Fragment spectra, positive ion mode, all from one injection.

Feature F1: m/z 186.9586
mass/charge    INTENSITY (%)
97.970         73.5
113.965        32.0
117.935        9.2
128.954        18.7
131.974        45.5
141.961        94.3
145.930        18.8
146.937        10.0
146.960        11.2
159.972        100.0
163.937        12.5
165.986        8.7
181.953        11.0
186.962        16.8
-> Reads as inorganic or metal-containing ion. RT 114 s.

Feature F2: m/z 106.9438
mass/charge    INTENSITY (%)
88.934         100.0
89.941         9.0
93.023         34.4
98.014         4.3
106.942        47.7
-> Reads as inorganic or metal-containing ion. A better scan would help confirm this. RT 115 s.

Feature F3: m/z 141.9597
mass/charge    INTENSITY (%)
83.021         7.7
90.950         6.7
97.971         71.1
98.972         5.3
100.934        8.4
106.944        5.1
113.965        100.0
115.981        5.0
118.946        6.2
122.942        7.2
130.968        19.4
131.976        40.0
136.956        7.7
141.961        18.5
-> Reads as inorganic or metal-containing ion. RT 116 s.

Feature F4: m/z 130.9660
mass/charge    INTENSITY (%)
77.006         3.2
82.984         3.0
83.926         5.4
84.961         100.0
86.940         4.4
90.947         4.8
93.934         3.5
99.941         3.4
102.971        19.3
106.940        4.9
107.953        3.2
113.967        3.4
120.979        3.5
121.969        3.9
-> Reads as inorganic or metal-containing ion. A better scan would help confirm this. RT 117 s.

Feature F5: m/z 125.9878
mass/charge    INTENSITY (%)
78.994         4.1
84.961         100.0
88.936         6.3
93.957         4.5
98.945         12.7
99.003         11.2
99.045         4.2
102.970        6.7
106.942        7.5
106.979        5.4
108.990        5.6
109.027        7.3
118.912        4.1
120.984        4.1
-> Reads as inorganic or metal-containing ion. RT 117 s.

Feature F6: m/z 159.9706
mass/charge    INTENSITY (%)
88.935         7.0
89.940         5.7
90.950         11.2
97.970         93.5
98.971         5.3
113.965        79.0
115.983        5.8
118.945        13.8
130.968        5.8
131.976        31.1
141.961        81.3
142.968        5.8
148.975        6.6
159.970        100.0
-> Reads as inorganic or metal-containing ion. RT 117 s.

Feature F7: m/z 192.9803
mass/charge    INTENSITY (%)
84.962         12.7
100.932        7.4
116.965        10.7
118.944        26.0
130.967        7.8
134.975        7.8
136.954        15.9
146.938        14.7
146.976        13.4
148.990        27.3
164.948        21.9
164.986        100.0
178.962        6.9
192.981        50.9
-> Reads as metal adduct ion. RT 117 s.

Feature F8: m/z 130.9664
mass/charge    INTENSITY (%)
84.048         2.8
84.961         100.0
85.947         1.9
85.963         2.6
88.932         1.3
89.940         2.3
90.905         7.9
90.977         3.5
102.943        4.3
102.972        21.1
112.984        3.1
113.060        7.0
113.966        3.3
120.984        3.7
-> Reads as inorganic or metal-containing ion. A better scan would help confirm this. RT 118 s.

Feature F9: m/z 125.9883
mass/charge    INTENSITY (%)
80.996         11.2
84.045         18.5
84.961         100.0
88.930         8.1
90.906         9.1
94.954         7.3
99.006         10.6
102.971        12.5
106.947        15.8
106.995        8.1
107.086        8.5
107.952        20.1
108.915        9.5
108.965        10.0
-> Reads as inorganic or metal-containing ion. RT 118 s.

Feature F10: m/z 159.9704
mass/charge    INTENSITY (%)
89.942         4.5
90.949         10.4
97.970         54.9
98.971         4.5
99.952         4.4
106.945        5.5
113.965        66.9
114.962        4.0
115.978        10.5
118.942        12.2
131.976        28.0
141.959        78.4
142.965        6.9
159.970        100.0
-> Reads as inorganic or metal-containing ion. RT 118 s.

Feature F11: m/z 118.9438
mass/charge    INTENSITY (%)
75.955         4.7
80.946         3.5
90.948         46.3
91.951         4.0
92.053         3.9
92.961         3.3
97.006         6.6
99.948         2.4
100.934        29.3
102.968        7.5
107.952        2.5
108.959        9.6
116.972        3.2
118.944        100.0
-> Reads as inorganic or metal-containing ion. RT 119 s.

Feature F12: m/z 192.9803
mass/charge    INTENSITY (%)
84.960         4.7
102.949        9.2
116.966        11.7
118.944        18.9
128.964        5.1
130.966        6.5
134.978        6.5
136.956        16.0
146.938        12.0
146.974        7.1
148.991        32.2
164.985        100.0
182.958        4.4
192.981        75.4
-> Reads as metal adduct ion. RT 119 s.

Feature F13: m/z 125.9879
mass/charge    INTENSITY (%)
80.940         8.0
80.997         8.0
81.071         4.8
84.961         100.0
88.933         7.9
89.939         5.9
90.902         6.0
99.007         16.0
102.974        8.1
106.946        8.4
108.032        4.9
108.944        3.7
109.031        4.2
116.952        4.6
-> Reads as inorganic or metal-containing ion. RT 119 s.

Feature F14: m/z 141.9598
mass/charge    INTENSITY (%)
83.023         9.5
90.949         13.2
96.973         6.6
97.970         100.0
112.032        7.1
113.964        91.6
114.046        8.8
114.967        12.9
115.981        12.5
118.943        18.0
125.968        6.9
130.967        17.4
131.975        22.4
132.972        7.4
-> Reads as inorganic or metal-containing ion. RT 119 s.

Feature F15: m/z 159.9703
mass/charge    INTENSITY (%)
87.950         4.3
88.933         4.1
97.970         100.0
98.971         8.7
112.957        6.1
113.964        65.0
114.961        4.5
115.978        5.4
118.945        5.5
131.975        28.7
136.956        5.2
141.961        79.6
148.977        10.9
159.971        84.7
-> Reads as inorganic or metal-containing ion. RT 120 s.

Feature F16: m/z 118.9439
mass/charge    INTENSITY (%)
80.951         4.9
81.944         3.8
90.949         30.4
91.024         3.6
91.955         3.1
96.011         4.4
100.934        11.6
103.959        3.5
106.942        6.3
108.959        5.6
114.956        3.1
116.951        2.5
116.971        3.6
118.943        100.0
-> Reads as inorganic or metal-containing ion. RT 120 s.

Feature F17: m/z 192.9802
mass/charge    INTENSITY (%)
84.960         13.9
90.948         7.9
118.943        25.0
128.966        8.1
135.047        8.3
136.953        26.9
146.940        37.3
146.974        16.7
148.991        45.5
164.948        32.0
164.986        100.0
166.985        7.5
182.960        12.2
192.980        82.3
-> Reads as metal adduct ion. RT 120 s.

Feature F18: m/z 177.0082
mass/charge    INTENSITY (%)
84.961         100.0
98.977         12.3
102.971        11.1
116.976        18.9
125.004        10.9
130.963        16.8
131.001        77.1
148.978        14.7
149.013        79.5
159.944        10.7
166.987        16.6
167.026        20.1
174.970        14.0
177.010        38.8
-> Probably not a sample metabolite as such: iron adduct ion, FeC4H11NO3+. RT 120 s.

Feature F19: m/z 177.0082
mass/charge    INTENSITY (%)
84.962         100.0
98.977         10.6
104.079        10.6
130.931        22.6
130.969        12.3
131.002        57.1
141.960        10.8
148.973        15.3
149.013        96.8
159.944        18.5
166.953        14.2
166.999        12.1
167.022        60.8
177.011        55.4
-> Probably not a sample metabolite as such: iron adduct ion, FeC4H11NO3+. RT 121 s.

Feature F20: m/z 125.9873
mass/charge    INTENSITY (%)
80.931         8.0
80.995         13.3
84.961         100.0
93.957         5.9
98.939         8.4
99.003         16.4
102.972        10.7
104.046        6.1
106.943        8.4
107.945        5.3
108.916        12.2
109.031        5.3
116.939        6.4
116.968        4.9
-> Probably not a sample metabolite as such: magnesium adduct ion, MgC3H4NOS+. RT 121 s.

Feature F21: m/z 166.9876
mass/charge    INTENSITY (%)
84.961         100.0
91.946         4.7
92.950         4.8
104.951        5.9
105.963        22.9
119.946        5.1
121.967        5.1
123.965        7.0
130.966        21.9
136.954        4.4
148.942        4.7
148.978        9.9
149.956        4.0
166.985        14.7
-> Reads as inorganic or metal-containing ion. RT 121 s.

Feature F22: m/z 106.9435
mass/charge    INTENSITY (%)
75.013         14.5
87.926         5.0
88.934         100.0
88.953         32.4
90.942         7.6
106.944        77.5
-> Reads as inorganic or metal-containing ion. RT 121 s.

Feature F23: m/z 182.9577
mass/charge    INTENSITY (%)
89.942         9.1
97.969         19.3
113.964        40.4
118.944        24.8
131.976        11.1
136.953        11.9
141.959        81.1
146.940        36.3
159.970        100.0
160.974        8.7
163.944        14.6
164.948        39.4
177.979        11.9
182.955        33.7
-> Reads as inorganic or metal-containing ion. RT 122 s.

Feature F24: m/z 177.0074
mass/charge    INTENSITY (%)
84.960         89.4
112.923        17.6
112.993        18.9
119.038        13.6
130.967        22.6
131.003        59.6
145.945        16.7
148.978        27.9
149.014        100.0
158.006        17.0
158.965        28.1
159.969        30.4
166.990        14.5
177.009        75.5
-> Probably not a sample metabolite as such: iron adduct ion, FeC4H11NO3+. A better scan would help confirm this. RT 122 s.

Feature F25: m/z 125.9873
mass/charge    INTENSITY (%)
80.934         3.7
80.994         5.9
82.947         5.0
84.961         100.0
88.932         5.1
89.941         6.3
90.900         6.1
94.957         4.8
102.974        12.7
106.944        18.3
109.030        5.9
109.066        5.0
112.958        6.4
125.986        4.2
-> Reads as inorganic or metal-containing ion. RT 122 s.

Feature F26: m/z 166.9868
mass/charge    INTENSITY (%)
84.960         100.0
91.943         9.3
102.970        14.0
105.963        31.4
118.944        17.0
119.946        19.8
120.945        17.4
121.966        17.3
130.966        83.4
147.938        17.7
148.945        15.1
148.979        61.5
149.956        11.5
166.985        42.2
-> Reads as inorganic or metal-containing ion. RT 122 s.

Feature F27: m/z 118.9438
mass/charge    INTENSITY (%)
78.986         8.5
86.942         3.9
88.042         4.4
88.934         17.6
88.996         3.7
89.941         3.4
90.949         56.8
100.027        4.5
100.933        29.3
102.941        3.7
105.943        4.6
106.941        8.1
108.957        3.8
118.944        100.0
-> Reads as inorganic or metal-containing ion. RT 122 s.

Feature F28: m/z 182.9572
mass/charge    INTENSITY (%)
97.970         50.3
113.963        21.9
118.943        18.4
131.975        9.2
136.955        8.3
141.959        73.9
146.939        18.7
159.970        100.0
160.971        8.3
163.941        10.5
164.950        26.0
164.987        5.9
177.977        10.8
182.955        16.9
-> Reads as inorganic or metal-containing ion. RT 123 s.

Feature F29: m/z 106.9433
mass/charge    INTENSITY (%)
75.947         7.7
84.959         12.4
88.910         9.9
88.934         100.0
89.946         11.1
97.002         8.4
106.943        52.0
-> Reads as inorganic or metal-containing ion. A better scan would help confirm this. RT 123 s.

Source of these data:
Mass spectrometer: maXis 4G
Run type: blank
Dataset: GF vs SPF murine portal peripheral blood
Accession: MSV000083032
